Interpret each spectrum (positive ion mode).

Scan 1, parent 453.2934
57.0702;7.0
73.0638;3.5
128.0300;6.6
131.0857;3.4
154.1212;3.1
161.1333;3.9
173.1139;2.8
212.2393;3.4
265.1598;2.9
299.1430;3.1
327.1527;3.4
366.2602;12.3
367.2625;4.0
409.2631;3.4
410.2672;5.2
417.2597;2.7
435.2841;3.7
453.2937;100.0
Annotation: Mass differences fit H2O to 435.2841. Ion formula probably C22H42N2NaO6+. This ion alone may not settle the call. (p = 0.79). RT 2.8 min.

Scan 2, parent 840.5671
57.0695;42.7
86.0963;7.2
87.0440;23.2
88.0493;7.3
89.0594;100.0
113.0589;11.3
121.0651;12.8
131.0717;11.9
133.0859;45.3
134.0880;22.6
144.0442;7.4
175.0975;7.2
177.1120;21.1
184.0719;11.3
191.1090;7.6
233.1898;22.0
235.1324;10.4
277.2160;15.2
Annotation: Peaks explained: 233.1898 C16H25O+, 177.1120 C8H17O4+, 133.0859 C6H13O3+, 89.0594 C4H9O2+, 87.0440 C4H7O2+, 57.0695 C4H9+. [M+NH4]+ of C42H78O15, probably Triton X-100.14, CC(C)(C)CC(C)(C)c1ccc(OCCOCCOCCOCCOCCOCCOCCOCCOCCOCCOCCOCCOCCOCCO)cc1. Class: Benzene and substituted derivatives. (p = 0.72). RT 2.9 min.
Possible structures for C42H78O15 [M+NH4]+ (probability): Triton X-100.14, CC(C)(C)CC(C)(C)c1ccc(OCCOCCOCCOCCOCCOCCOCCOCCOCCOCCOCCOCCOCCOCCO)cc1: 0.72; CCCCCCCCc1ccc(OCCOCCOCCOCCOCCOCCOCCOCCOCCOCCOCCOCCOCCOCCO)cc1: 0.03; other: 0.25

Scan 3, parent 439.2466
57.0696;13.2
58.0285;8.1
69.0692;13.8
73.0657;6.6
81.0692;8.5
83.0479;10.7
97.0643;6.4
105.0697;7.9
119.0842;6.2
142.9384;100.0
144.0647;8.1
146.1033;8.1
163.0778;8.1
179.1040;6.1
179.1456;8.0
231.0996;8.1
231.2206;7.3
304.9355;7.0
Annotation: Low-mass fragments fit 144.0647 C6H10NO3+, 81.0692 C6H9+, 69.0692 C5H9+, 58.0285 C2H4NO+, 57.0696 C4H9+. RT 3.1 min.

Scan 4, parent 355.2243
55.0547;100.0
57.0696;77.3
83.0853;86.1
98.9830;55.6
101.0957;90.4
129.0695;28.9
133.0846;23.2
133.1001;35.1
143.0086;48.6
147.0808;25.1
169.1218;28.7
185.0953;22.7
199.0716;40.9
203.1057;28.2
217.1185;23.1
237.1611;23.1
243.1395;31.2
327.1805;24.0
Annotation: Ion formula probably C16H36O6P+. RT 3.2 min.

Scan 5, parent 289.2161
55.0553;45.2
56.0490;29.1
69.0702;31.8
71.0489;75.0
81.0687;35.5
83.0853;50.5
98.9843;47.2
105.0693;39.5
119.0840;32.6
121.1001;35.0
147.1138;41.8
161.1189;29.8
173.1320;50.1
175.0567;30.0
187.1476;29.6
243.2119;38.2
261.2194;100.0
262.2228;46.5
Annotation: Main product ions: 243.2119 C18H27+, 173.1320 C13H17+, 105.0693 C8H9+, 83.0853 C6H11+, 71.0489 C4H7O+, 69.0702 C5H9+. Composition C19H29O2+; not identified further. RT 3.3 min.

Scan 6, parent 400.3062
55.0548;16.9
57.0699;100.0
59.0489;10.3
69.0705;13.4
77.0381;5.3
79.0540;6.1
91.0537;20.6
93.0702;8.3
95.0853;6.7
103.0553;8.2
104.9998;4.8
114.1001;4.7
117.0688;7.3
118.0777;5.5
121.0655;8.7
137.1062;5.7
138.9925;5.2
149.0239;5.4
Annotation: Ion formula probably C22H42NO5+. (p = 0.81). RT 3.3 min.

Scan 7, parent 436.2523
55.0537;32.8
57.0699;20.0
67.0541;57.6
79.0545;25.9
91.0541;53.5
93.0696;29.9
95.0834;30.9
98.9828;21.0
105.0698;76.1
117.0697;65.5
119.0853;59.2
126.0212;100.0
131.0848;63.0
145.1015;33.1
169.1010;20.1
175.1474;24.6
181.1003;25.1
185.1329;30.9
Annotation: Main product ions: 126.0212 C2H8NO3S+, 117.0697 C9H9+, 105.0698 C8H9+. A weak lead: FA 22:6 amide of taurine, C24H37NO4S, [M+H]+. (p = 0.59). RT 3.4 min.

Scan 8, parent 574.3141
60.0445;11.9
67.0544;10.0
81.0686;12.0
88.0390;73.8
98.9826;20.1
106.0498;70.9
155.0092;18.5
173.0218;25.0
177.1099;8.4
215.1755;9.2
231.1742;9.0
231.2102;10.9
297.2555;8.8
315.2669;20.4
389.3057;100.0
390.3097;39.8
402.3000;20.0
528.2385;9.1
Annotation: Probably LPS 22:4, C28H48NO9P, as [M+H]+. (p = 0.89). RT 3.4 min.

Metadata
Species: Tunicata
MS platform: 6545 Q-TOF LC/MS
Preparation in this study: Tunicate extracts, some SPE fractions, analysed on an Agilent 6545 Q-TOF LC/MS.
Method: Agilent 6545 Q-TOF LC/MS
Material: tunicate
Project: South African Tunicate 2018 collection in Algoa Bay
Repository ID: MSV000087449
